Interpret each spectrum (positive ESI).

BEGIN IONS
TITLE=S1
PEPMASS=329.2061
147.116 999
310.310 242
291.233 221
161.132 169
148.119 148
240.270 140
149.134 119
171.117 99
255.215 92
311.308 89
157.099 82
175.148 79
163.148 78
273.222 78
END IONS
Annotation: Small ions: 171.117 C13H15+. Retention 206 s.

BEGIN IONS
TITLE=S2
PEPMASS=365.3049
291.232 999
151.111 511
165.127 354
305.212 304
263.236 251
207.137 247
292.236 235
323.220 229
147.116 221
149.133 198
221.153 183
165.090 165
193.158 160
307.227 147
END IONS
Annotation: Ion C23H41O3+, likely [M+H]+ of C23H40O3; structure open. (p = 0.70). Retention 227 s.
Fragment ions: 307.227 C19H31O3+; 263.236 C18H31O+; 221.153 C14H21O2+; 207.137 C13H19O2+; 193.158 C13H21O+; 165.127 C11H17O+; 165.090 C10H13O2+

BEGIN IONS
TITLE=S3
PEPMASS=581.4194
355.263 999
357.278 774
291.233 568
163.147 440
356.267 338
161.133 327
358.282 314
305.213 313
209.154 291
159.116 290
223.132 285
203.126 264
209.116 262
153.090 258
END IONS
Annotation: Ion formula probably C37H57O5+. (p = 0.79). Retention 238 s.
Fragment ions: 357.278 C24H37O2+; 355.263 C24H35O2+; 223.132 C13H19O3+; 209.154 C13H21O2+; 203.126 C10H19O4+; 159.116 C12H15+; 153.090 C9H13O2+

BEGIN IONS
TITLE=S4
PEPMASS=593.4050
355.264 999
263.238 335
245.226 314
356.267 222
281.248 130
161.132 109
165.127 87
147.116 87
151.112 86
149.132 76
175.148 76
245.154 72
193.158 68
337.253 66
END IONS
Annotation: Ion formula probably C34H57O8+. (p = 0.70). Retention 167 s.
Fragment ions: 355.264 C24H35O2+; 281.248 C18H33O2+; 245.226 C18H29+; 245.154 C16H21O2+; 193.158 C13H21O+; 165.127 C11H17O+

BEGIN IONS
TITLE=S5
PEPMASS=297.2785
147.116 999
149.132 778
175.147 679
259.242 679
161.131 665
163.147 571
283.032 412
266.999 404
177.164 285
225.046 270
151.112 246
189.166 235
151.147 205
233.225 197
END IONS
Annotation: Ion C19H37O2+, likely [M+H]+ of C19H36O2; structure open. Retention 264 s.

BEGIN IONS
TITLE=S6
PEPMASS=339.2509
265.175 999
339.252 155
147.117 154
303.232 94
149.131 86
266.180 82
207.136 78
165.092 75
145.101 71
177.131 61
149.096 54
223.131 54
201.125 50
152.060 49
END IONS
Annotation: Small ions: 149.096 C10H13O+. Retention 215 s.

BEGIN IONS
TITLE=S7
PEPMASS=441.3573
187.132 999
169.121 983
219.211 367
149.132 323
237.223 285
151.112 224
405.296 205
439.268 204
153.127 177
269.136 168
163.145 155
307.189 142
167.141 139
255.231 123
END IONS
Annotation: Ion C26H49O5+, likely [M+H]+ of C26H48O5; structure open. (p = 0.79). Retention 208 s.
Fragment ions: 255.231 C16H31O2+; 187.132 C10H19O3+; 169.121 C10H17O2+

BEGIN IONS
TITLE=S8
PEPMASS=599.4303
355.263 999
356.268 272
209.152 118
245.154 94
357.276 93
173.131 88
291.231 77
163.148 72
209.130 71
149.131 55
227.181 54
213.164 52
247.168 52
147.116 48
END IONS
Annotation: Ion formula probably C37H59O6+. (p = 0.81). Retention 237 s.
Fragment ions: 355.263 C24H35O2+; 247.168 C16H23O2+; 245.154 C16H21O2+; 213.164 C16H21+; 209.152 C13H21O2+

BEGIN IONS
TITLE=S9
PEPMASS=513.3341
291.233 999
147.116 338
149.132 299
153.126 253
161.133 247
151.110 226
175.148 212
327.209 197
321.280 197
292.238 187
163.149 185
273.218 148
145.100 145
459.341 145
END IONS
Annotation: No confident match or formula. Retention 243 s.

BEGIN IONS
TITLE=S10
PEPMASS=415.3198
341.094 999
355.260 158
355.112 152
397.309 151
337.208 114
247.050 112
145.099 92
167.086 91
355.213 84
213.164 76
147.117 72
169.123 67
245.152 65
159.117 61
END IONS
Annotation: Losses from the precursor: H2O to 397.309. Small ions: 159.117 C12H15+. Retention 157 s.

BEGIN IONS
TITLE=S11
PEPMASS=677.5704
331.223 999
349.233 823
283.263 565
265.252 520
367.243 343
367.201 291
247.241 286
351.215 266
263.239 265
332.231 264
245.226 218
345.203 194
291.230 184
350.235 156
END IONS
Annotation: Not annotated. Retention 134 s.

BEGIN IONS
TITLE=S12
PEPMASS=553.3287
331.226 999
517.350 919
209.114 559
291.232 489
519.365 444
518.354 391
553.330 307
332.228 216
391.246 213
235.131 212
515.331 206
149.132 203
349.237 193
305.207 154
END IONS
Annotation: Losses from the precursor: HCl to 517.350. Retention 243 s.

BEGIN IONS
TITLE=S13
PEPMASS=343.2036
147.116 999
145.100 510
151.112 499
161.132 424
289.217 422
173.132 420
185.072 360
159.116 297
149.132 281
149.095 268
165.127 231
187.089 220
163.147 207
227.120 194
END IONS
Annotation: Small ions: 173.132 C13H17+, 159.116 C12H15+. Retention 218 s.

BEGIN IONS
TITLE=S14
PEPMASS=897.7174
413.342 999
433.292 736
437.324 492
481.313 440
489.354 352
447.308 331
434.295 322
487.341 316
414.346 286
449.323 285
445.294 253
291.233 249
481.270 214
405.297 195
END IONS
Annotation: Ion formula probably C56H97O8+. (p = 0.57). Retention 254 s.
Fragment ions: 489.354 C30H49O5+; 487.341 C30H47O5+; 481.313 C27H45O7+; 447.308 C27H43O5+; 445.294 C27H41O5+; 437.324 C26H45O5+; 413.342 C28H45O2+

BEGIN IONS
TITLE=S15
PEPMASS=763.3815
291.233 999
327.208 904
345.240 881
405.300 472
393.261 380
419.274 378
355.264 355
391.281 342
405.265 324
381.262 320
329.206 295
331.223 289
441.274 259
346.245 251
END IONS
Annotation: Unassigned. Retention 208 s.

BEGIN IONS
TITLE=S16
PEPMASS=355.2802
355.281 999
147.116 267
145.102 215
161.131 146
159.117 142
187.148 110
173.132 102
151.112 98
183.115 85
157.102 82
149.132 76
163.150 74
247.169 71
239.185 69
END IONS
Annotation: No confident match or formula. Retention 240 s.

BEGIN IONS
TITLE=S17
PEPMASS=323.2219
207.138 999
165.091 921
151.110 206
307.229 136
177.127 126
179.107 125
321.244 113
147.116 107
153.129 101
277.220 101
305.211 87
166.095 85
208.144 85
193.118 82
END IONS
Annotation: Ion C19H31O4+, likely [M+H]+ of C19H30O4; structure open. (p = 0.80). Retention 129 s.
Fragment ions: 305.211 C19H29O3+; 207.138 C13H19O2+; 179.107 C11H15O2+; 177.127 C12H17O+; 165.091 C10H13O2+

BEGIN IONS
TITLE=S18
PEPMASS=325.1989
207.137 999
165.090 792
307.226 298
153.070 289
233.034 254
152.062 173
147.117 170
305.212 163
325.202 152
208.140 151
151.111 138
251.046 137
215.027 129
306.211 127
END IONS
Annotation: Unassigned. Retention 118 s.

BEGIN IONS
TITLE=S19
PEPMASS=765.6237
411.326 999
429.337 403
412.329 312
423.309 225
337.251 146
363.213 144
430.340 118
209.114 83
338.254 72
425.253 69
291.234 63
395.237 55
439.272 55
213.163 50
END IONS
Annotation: Ion formula probably C46H85O8+. (p = 0.51). Retention 151 s.
Fragment ions: 425.253 C23H37O7+; 423.309 C25H43O5+; 411.326 C28H43O2+; 337.251 C24H33O+; 213.163 C16H21+

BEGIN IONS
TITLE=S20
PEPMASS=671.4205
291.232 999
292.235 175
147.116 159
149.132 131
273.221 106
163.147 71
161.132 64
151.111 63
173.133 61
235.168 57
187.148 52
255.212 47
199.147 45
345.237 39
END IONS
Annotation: Small ions: 173.133 C13H17+. Retention 205 s.

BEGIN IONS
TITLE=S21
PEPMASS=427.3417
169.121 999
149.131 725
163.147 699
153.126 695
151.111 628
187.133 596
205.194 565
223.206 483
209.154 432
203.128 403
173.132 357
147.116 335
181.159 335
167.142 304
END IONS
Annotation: Ion formula probably C25H47O5+. (p = 0.58). Retention 268 s.
Fragment ions: 223.206 C15H27O+; 209.154 C13H21O2+; 205.194 C15H25+; 203.128 C10H19O4+; 187.133 C10H19O3+; 181.159 C12H21O+; 173.132 C13H17+; 169.121 C10H17O2+; 167.142 C11H19O+

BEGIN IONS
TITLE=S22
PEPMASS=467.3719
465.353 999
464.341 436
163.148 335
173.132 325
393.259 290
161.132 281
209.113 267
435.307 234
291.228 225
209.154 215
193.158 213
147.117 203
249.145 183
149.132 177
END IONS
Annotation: Small ions: 173.132 C13H17+. Retention 269 s.

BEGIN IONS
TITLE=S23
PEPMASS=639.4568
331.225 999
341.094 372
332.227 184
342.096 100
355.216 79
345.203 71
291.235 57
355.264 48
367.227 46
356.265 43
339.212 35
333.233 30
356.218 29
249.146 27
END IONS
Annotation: Ion formula probably C38H64NaO6+. (p = 0.51). Retention 137 s.
Fragment ions: 345.203 C19H30NaO4+

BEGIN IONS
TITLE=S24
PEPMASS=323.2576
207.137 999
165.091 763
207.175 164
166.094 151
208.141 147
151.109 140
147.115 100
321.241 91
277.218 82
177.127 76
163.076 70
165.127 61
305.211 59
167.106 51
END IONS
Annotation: Ion C20H35O3+, likely [M+H]+ of C20H34O3; structure open. (p = 0.87). Retention 161 s.
Fragment ions: 207.137 C13H19O2+; 177.127 C12H17O+; 167.106 C10H15O2+; 165.127 C11H17O+; 165.091 C10H13O2+; 163.076 C10H11O2+

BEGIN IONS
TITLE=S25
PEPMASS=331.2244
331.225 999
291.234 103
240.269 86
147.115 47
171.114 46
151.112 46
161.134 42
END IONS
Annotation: Ion formula C19H32NaO3+; adduct and structure open. This ion alone may not settle the call. Retention 193 s.

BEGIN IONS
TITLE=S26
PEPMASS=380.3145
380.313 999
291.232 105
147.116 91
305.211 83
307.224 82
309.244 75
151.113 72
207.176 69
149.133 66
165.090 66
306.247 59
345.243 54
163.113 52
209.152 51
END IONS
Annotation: Ranked ion formulas (unconfirmed): C23H42NO3+ 0.14. Retention 249 s.

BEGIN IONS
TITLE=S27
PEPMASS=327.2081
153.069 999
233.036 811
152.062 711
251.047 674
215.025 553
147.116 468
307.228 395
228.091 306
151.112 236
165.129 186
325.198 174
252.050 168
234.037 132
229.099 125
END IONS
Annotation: Unknown. Retention 141 s.

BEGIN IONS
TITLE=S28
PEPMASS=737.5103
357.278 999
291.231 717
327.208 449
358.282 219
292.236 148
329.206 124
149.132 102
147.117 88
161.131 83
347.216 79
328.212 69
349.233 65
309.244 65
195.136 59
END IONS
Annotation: Unknown. Retention 104 s.

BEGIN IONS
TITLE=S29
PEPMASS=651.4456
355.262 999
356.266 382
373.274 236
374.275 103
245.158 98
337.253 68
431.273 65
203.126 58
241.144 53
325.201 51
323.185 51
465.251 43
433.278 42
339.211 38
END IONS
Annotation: Ion formula probably C37H63O9+. (p = 0.61). Retention 50 s.
Fragment ions: 433.278 C22H41O8+; 373.274 C24H37O3+; 355.262 C24H35O2+; 337.253 C24H33O+; 325.201 C18H29O5+; 323.185 C18H27O5+; 241.144 C13H21O4+

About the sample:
Instrument: maXis
Sample: run type: standard; method: LC-MS/MS, maXis Q-ToF, positive mode; material: synthetic acyl ester mixture with fatty acid C19:2
Dataset: Synthetic mixtures of acyl esters
